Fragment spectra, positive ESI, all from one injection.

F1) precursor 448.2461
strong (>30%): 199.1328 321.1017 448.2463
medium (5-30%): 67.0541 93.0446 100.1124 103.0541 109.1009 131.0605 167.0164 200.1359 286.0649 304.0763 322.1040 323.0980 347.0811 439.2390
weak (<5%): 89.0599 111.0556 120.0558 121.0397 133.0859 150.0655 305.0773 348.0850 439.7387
Low-mass fragments fit 131.0605 C8H7N2+, 111.0556 C5H7N2O+, 109.1009 C8H13+, 103.0541 C8H7+, 100.1124 C6H14N+, 93.0446 C5H5N2+, 89.0599 C4H9O2+, 67.0541 C5H7+. Elutes at 12.2 min.

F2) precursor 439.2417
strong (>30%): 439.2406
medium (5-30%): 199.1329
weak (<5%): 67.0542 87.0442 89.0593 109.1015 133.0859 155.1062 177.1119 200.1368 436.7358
Low-mass fragments fit 109.1015 C8H13+, 89.0593 C4H9O2+, 67.0542 C5H7+. Possible markers: 89.0593 (polyethylene glycol unit). Elutes at 12.2 min.

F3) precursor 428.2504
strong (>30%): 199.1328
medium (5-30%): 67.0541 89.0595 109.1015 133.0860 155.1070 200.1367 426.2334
Low-mass fragments fit 109.1015 C8H13+, 89.0595 C4H9O2+, 67.0541 C5H7+. Elutes at 12.2 min.

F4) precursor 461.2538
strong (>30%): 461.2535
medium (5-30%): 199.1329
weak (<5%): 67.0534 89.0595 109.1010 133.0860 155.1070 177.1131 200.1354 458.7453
Ranked ion formulas (unconfirmed): C26H37O7+ 0.65. Top candidate: [M+H]+ of C26H36O7. Assuming C26H37O7+: assigned ions: 199.1329 C11H19O3+, 155.1070 C9H15O2+, 109.1010 C8H13+, 67.0534 C5H7+. Elutes at 12.2 min.

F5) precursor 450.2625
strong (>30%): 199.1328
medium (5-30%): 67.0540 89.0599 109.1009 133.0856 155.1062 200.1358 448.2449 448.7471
Low-mass fragments fit 109.1009 C8H13+, 89.0599 C4H9O2+, 67.0540 C5H7+. Elutes at 12.2 min.

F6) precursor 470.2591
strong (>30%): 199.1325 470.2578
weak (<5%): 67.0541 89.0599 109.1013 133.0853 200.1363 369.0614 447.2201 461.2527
Low-mass fragments fit 109.1013 C8H13+, 89.0599 C4H9O2+, 67.0541 C5H7+. Ranked ion formulas (unconfirmed): C20H40NO11+ 0.27. Elutes at 12.2 min.

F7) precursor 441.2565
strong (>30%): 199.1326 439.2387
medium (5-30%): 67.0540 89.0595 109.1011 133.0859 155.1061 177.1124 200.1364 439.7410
Low-mass fragments fit 109.1011 C8H13+, 89.0595 C4H9O2+, 67.0540 C5H7+. Possible markers: 89.0595 (polyethylene glycol unit). Elutes at 12.3 min.

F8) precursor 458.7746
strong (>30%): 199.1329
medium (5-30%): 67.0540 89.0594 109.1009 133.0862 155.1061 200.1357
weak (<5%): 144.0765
Low-mass fragments fit 109.1009 C8H13+, 89.0594 C4H9O2+, 67.0540 C5H7+. Elutes at 12.3 min.

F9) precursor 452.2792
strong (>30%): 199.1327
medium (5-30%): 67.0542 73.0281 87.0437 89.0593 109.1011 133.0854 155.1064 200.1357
Low-mass fragments fit 109.1011 C8H13+, 89.0593 C4H9O2+, 87.0437 C4H7O2+, 73.0281 C3H5O2+, 67.0542 C5H7+. Possible markers: 89.0593 (polyethylene glycol unit). Elutes at 12.3 min.

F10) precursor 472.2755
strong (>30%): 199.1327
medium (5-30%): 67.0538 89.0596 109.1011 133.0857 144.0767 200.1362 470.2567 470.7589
Low-mass fragments fit 109.1011 C8H13+, 89.0596 C4H9O2+, 67.0538 C5H7+. Elutes at 12.3 min.

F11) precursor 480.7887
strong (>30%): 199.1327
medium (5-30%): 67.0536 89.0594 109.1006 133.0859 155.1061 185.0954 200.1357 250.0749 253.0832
Low-mass fragments fit 109.1006 C8H13+, 89.0594 C4H9O2+, 67.0536 C5H7+. Elutes at 12.3 min.

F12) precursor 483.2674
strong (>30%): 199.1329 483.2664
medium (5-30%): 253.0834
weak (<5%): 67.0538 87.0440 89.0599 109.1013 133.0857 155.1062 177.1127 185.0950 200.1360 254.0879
Low-mass fragments fit 109.1013 C8H13+, 89.0599 C4H9O2+, 67.0538 C5H7+. Possible markers: 89.0599 (polyethylene glycol unit). Elutes at 12.4 min.

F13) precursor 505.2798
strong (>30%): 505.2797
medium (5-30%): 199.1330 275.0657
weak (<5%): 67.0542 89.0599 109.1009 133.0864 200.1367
Low-mass fragments fit 133.0864 C6H13O3+, 109.1009 C8H13+, 89.0599 C4H9O2+, 67.0542 C5H7+. Elutes at 12.4 min.

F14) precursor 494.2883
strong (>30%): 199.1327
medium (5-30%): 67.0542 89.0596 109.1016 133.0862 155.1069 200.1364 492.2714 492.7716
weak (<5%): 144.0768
Low-mass fragments fit 109.1016 C8H13+, 89.0596 C4H9O2+, 67.0542 C5H7+. Elutes at 12.4 min.

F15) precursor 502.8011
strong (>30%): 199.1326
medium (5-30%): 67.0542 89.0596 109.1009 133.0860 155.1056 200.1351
Low-mass fragments fit 109.1009 C8H13+, 89.0596 C4H9O2+, 67.0542 C5H7+. Elutes at 12.4 min.

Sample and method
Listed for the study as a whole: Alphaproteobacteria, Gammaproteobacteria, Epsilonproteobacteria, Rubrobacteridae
Mass spectrometer: maXis
Study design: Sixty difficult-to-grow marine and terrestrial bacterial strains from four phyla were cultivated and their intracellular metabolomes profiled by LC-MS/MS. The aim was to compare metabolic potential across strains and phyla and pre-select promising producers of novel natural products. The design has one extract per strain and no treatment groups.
Material: bacterial cells
Method: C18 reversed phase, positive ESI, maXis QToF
Extract: acetone extract of biomass
Dataset: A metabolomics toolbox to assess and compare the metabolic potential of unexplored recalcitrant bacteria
